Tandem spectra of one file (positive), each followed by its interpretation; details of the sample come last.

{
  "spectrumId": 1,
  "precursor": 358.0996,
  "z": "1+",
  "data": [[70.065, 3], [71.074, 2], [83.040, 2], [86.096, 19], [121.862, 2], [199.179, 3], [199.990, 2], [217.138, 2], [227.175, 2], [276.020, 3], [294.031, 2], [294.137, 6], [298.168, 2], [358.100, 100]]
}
Fragments with one fitting formula: 86.096 C5H12N+, 70.065 C4H8N+. Formula: undetermined. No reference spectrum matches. RT 3.3 min.

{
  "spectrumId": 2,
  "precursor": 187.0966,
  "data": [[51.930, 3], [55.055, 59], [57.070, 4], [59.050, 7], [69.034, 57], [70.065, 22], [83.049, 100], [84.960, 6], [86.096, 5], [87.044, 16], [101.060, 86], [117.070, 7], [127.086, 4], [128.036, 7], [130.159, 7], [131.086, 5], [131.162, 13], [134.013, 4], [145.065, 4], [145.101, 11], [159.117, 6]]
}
Mass differences fit C5H8O4 to 55.055. Fragments with one fitting formula: 101.060 C5H9O2+, 87.044 C4H7O2+, 83.049 C5H7O+, 70.065 C4H8N+, 69.034 C4H5O+, 59.050 C3H7O+, 55.055 C4H7+. Formula: undetermined. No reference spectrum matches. RT 3.5 min.

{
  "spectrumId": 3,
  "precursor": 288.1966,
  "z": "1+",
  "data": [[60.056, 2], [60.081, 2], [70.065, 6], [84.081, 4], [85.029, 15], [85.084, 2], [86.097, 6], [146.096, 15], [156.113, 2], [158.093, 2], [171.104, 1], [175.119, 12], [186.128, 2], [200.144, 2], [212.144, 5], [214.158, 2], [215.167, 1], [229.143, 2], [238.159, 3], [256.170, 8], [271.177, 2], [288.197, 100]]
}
Ion formula C18H26NO2+; adduct and structure open. This scan alone may not settle the call. RT 3.8 min.
Peak formulas, by exact mass: 288.197 = C18H26NO2+ precursor | 256.170 = C17H22NO+ (loss of CH4O) | 238.159 = C17H20N+ (loss of CH6O2) | 212.144 = C15H18N+ (loss of C3H8O2) | 200.144 = C14H18N+ (loss of C4H8O2) | 186.128 = C13H16N+ (loss of C5H10O2) | 146.096 = C10H12N+ (loss of C8H14O2) | 86.097 = C5H12N+ | 85.029 = C4H5O2+ | 84.081 = C5H10N+ | 70.065 = C4H8N+ | 60.081 = C3H10N+

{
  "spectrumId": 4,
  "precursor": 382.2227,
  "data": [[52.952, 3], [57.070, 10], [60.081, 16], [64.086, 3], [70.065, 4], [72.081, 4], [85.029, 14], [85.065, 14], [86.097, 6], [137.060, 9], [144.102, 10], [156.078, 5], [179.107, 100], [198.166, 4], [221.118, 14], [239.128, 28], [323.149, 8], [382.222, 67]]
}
Best ion formula, uncertain: C20H32NO6+. RT 3.9 min.
Peak formulas, by exact mass: 382.222 = C20H32NO6+ precursor | 323.149 = C17H23O6+ (loss of C3H9N) | 239.128 = C13H19O4+ (loss of C7H13NO2) | 221.118 = C13H17O3+ (loss of C7H15NO3) | 179.107 = C11H15O2+ | 144.102 = C7H14NO2+ | 137.060 = C8H9O2+ | 86.097 = C5H12N+ | 85.065 = C5H9O+ | 85.029 = C4H5O2+ | 72.081 = C4H10N+ | 70.065 = C4H8N+ | 60.081 = C3H10N+ | 57.070 = C4H9+

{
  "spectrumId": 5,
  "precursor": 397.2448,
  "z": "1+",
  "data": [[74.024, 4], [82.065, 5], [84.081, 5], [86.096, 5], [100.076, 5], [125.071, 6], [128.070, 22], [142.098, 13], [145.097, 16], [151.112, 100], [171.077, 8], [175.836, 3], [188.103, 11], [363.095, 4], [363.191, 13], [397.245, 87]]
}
Tentative formulas, best first: C19H33N4O5+ (85% of fragment height). Top candidate: [M+H]+ of C19H32N4O5. If C19H33N4O5+: main product ions: 188.103 C7H14N3O3+, 171.077 C7H11N2O3+, 151.112 C10H15O+, 145.097 C6H13N2O2+, 142.098 C6H12N3O+, 128.070 C6H10NO2+, 125.071 C6H9N2O+, 100.076 C5H10NO+, 86.096 C5H12N+, 84.081 C5H10N+, 82.065 C5H8N+. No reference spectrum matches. RT 3.9 min.

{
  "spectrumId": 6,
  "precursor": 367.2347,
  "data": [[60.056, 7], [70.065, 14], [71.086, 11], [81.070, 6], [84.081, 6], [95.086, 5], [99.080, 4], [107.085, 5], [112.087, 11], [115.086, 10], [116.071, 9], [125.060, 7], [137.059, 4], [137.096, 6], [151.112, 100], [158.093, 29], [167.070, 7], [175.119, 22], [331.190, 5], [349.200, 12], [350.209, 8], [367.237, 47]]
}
Best ion formula, uncertain: C18H31N4O4+. Class: Carboxylic acids and derivatives. RT 3.9 min.
Peak formulas, by exact mass: 367.237 = C18H31N4O4+ precursor | 350.209 = C18H28N3O4+ (loss of NH3) | 349.200 = C18H27N3O4+• | 175.119 = C6H15N4O2+ (loss of C12H16O2) | 167.070 = C9H11O3+ | 158.093 = C6H12N3O2+ | 151.112 = C10H15O+ | 137.096 = C9H13O+ | 137.059 = C8H9O2+ | 125.060 = C7H9O2+ | 116.071 = C5H10NO2+ | 115.086 = C5H11N2O+ | 112.087 = C5H10N3+ | 107.085 = C8H11+ | 99.080 = C6H11O+ | 95.086 = C7H11+ | 84.081 = C5H10N+ | 81.070 = C6H9+ | 71.086 = C5H11+ | 70.065 = C4H8N+

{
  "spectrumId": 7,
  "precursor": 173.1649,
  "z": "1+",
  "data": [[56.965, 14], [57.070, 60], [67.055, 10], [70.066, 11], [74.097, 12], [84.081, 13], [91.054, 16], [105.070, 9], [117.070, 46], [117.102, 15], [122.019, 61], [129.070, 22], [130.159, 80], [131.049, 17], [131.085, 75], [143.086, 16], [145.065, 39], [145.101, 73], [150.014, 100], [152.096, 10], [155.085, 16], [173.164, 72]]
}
Ion C9H21N2O+, likely [M+H]+ of C9H20N2O; structure open. RT 4.2 min.

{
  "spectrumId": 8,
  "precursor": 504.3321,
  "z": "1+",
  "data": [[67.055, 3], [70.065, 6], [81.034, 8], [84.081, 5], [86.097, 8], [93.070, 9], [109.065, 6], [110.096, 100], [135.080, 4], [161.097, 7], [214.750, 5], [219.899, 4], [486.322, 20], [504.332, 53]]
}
Best ion formula, uncertain: C29H46NO6+. This scan alone may not settle the call. RT 4.4 min.
Peak formulas, by exact mass: 504.332 = C29H46NO6+ precursor | 486.322 = C29H44NO5+ (loss of H2O) | 161.097 = C11H13O+ | 110.096 = C7H12N+ | 109.065 = C7H9O+ | 93.070 = C7H9+ | 86.097 = C5H12N+ | 84.081 = C5H10N+ | 81.034 = C5H5O+ | 70.065 = C4H8N+

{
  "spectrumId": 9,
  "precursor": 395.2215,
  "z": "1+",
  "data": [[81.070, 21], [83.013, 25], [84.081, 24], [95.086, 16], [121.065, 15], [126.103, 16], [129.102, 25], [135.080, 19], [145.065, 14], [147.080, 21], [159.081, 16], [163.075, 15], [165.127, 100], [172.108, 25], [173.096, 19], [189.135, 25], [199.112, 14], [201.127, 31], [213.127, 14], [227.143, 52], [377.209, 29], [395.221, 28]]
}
Fragments with one fitting formula: 172.108 C7H14N3O2+, 165.127 C11H17O+, 135.080 C9H11O+, 129.102 C6H13N2O+, 126.103 C6H12N3+, 121.065 C8H9O+, 95.086 C7H11+, 84.081 C5H10N+, 83.013 C4H3O2+, 81.070 C6H9+. Tentative formulas, best first: C20H32ClN4O2+ (100% of fragment height). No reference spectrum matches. RT 4.9 min.

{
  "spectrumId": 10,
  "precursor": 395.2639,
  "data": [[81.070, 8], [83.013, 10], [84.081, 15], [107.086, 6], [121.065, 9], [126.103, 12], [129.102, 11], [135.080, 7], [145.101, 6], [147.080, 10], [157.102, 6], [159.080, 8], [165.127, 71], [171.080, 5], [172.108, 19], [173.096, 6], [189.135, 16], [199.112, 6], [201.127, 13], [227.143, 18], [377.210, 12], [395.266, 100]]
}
Fragments with one fitting formula: 172.108 C7H14N3O2+, 165.127 C11H17O+, 157.102 C12H13+, 145.101 C11H13+, 135.080 C9H11O+, 129.102 C6H13N2O+, 126.103 C6H12N3+, 121.065 C8H9O+, 107.086 C8H11+, 84.081 C5H10N+, 83.013 C4H3O2+, 81.070 C6H9+. Tentative formulas, best first: C20H35N4O4+ (89% of fragment height). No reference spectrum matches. RT 4.9 min.

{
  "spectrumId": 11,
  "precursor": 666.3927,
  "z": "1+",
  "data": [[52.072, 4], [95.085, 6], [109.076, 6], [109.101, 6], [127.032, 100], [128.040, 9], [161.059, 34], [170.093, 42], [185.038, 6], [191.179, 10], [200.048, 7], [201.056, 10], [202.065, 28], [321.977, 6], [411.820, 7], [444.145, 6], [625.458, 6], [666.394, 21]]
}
Fragments with one fitting formula: 170.093 C7H12N3O2+, 109.101 C8H13+, 109.076 C6H9N2+, 95.085 C7H11+. Formula: undetermined. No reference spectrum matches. RT 5.2 min.

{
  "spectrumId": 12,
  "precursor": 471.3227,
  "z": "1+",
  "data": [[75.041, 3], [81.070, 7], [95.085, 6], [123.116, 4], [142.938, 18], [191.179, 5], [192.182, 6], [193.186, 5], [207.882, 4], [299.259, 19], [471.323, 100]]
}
Fragments with one fitting formula: 123.116 C9H15+, 95.085 C7H11+, 81.070 C6H9+. Formula: undetermined. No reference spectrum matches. RT 5.7 min.

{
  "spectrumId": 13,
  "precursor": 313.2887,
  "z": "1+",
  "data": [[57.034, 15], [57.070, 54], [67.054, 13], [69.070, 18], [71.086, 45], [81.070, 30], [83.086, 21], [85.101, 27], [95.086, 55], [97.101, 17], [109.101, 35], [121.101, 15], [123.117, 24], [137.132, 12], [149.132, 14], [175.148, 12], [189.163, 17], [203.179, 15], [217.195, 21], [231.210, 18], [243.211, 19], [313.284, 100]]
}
Tentative formulas, best first: C23H37+ (96% of fragment height). If C23H37+: main product ions: 243.211 C18H27+, 231.210 C17H27+, 217.195 C16H25+, 203.179 C15H23+, 189.163 C14H21+, 175.148 C13H19+, 149.132 C11H17+, 137.132 C10H17+, 123.117 C9H15+, 121.101 C9H13+, 109.101 C8H13+, 97.101 C7H13+, 95.086 C7H11+, 85.101 C6H13+, 83.086 C6H11+, 81.070 C6H9+, 71.086 C5H11+, 69.070 C5H9+, 67.054 C5H7+, 57.070 C4H9+. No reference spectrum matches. RT 5.8 min.

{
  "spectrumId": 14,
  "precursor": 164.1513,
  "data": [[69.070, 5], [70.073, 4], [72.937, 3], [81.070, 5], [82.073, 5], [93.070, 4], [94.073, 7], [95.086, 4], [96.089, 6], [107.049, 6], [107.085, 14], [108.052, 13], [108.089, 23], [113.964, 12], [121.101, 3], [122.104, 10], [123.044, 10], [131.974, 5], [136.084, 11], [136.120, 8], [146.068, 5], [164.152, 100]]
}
Ion formula C12H19+; adduct and structure open. The selected precursor is its M+1 isotope peak. RT 6.1 min.

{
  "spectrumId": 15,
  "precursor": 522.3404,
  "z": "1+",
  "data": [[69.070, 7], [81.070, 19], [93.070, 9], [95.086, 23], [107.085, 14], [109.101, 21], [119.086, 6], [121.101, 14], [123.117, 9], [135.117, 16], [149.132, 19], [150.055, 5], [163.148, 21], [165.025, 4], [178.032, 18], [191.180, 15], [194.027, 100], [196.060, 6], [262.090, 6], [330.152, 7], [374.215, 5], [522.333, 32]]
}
Fragments with one fitting formula: 163.148 C12H19+, 149.132 C11H17+, 135.117 C10H15+, 123.117 C9H15+, 121.101 C9H13+, 119.086 C9H11+, 109.101 C8H13+, 107.085 C8H11+, 95.086 C7H11+, 93.070 C7H9+, 81.070 C6H9+, 69.070 C5H9+. Tentative formulas, best first: C33H48NO2S+ (97% of fragment height); C27H49NNaO7+ (100% of fragment height). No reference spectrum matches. RT 6.1 min.

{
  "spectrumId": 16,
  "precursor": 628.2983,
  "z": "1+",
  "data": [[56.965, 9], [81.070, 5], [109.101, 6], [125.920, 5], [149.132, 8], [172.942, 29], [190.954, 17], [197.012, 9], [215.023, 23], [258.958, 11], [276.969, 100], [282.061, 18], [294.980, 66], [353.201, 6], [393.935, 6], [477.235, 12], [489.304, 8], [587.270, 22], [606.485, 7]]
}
Fragments with one fitting formula: 149.132 C11H17+, 109.101 C8H13+, 81.070 C6H9+. Tentative formulas, best first: C25H53NNaO11P2+ (86% of fragment height). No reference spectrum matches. RT 6.2 min.

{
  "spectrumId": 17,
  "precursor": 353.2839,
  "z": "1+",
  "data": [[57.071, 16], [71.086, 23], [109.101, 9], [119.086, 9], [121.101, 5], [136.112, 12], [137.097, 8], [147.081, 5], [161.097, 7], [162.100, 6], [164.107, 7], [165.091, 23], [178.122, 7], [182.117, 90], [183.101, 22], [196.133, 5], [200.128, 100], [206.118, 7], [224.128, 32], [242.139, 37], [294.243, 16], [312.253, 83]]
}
Best ion formula, uncertain: C25H37O+. This scan alone may not settle the call. Much of the strong signal is not assigned to this ion. RT 6.4 min.

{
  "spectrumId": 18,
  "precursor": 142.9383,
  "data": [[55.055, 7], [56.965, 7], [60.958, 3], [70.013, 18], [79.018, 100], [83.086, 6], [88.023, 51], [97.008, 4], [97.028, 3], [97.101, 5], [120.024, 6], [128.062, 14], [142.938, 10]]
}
Formula: undetermined. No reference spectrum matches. RT 6.5 min.

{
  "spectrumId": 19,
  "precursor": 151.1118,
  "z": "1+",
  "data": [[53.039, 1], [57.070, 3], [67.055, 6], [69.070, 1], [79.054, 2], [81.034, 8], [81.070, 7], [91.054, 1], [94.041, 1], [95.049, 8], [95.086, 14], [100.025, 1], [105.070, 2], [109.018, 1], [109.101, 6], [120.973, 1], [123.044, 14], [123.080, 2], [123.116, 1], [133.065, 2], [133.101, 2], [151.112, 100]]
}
[M+H-H2O]+ of C10H16O2; best candidate, uncertain: (5-pentylfuran-2-yl)methanol, CCCCCc1ccc(CO)o1. RT 6.6 min.
Candidates for C10H16O2 [M+H-H2O]+, with the chance of each: (5-pentylfuran-2-yl)methanol, CCCCCc1ccc(CO)o1, p=0.52 | none of these, p=0.48
Peak formulas, by exact mass: 151.112 = C10H15O+ precursor | 133.101 = C10H13+ (loss of H2O) | 123.116 = C9H15+ (loss of CO) | 123.080 = C8H11O+ (loss of C2H4) | 109.101 = C8H13+ (loss of C2H2O) | 105.070 = C8H9+ (loss of C2H6O) | 95.086 = C7H11+ (loss of C3H4O) | 95.049 = C6H7O+ (loss of C4H8) | 91.054 = C7H7+ (loss of C3H8O) | 81.070 = C6H9+ (loss of C4H6O) | 81.034 = C5H5O+ (loss of C5H10) | 79.054 = C6H7+ (loss of C4H8O) | 69.070 = C5H9+ (loss of C5H6O) | 67.055 = C5H7+ (loss of C5H8O) | 57.070 = C4H9+ (loss of C6H6O) | 53.039 = C4H5+ (loss of C6H10O)

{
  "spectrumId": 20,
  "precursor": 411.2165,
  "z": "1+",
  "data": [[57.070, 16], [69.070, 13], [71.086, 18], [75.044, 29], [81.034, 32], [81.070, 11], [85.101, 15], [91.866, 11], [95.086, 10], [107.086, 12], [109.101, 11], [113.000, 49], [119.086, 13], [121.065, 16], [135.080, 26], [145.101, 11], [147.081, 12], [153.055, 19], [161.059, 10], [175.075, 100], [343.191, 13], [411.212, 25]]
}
Best ion formula, uncertain: C25H31O5+. RT 6.9 min.
Candidates for C25H30O5 [M+H]+, with the chance of each: Ircinin 2, CC(=CCCC(C)C=C1OC(=O)C(C)=C1O)CCCc1coc(Cc2ccoc2)c1, p=0.19 | CC(=CC=CC(C)CC1OC(=O)C(C)=C1O)CCCc1coc(Cc2ccoc2)c1, p=0.11 | CC(=CCCC(C)C=C1OC(=O)C(C)C1=O)CCCc1coc(Cc2ccoc2)c1, p=0.05 | CC(=CCCc1coc(Cc2ccoc2)c1)CCCC(C)C=C1OC(=O)C(C)C1=O, p=0.04 | none of these, p=0.61
Peak formulas, by exact mass: 411.212 = C25H31O5+ precursor | 343.191 = C21H27O4+ (loss of C4H4O) | 175.075 = C11H11O2+ | 161.059 = C10H9O2+ | 153.055 = C8H9O3+ | 147.081 = C10H11O+ | 145.101 = C11H13+ | 135.080 = C9H11O+ | 121.065 = C8H9O+ | 119.086 = C9H11+ | 109.101 = C8H13+ | 107.086 = C8H11+ | 95.086 = C7H11+ | 85.101 = C6H13+ | 81.070 = C6H9+ | 81.034 = C5H5O+ | 75.044 = C3H7O2+ | 71.086 = C5H11+ | 69.070 = C5H9+ | 57.070 = C4H9+

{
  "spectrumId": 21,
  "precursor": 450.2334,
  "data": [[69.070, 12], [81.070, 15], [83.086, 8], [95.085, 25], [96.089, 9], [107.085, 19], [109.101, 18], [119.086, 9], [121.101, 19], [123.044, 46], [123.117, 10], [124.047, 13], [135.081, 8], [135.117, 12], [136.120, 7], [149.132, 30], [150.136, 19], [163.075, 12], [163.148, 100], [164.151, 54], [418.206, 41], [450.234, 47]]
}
Fragments with one fitting formula: 163.148 C12H19+, 149.132 C11H17+, 135.117 C10H15+, 135.081 C9H11O+, 123.117 C9H15+, 123.044 C7H7O2+, 121.101 C9H13+, 119.086 C9H11+, 109.101 C8H13+, 107.085 C8H11+, 95.085 C7H11+, 83.086 C6H11+, 81.070 C6H9+, 69.070 C5H9+. Formula: undetermined. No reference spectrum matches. RT 7.1 min.

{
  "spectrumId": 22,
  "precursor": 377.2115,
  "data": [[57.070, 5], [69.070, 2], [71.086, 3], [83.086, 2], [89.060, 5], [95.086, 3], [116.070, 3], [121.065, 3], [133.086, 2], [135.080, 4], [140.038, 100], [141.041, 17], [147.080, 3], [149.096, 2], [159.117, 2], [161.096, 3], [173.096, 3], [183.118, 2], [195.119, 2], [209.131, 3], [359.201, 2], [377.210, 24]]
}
Ion formula C25H29O3+; adduct and structure open. This scan alone may not settle the call. Much of the strong signal is not assigned to this ion. RT 7.2 min.

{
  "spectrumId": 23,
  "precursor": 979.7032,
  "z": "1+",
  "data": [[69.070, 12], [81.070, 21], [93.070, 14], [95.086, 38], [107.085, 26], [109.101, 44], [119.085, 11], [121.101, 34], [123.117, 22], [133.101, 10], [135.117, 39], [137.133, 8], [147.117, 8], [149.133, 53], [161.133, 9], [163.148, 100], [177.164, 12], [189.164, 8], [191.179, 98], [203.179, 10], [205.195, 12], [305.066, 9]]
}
Fragments with one fitting formula: 163.148 C12H19+, 161.133 C12H17+, 149.133 C11H17+, 147.117 C11H15+, 137.133 C10H17+, 135.117 C10H15+, 133.101 C10H13+, 123.117 C9H15+, 121.101 C9H13+, 119.085 C9H11+, 109.101 C8H13+, 107.085 C8H11+, 95.086 C7H11+, 93.070 C7H9+, 81.070 C6H9+, 69.070 C5H9+. Formula: undetermined. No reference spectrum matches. RT 7.4 min.

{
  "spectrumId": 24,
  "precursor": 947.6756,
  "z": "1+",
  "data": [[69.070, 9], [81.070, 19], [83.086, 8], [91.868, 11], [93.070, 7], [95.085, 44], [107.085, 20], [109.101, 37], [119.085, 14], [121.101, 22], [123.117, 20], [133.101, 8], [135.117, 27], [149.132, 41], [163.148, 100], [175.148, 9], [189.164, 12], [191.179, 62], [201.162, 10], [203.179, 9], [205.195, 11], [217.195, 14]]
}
Fragments with one fitting formula: 163.148 C12H19+, 149.132 C11H17+, 135.117 C10H15+, 133.101 C10H13+, 123.117 C9H15+, 121.101 C9H13+, 119.085 C9H11+, 109.101 C8H13+, 107.085 C8H11+, 95.085 C7H11+, 93.070 C7H9+, 83.086 C6H11+, 81.070 C6H9+, 69.070 C5H9+. Formula: undetermined. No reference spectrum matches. RT 7.7 min.

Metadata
Source given for the study: environmental samples
Mass spectrometer: Q Exactive
Preparation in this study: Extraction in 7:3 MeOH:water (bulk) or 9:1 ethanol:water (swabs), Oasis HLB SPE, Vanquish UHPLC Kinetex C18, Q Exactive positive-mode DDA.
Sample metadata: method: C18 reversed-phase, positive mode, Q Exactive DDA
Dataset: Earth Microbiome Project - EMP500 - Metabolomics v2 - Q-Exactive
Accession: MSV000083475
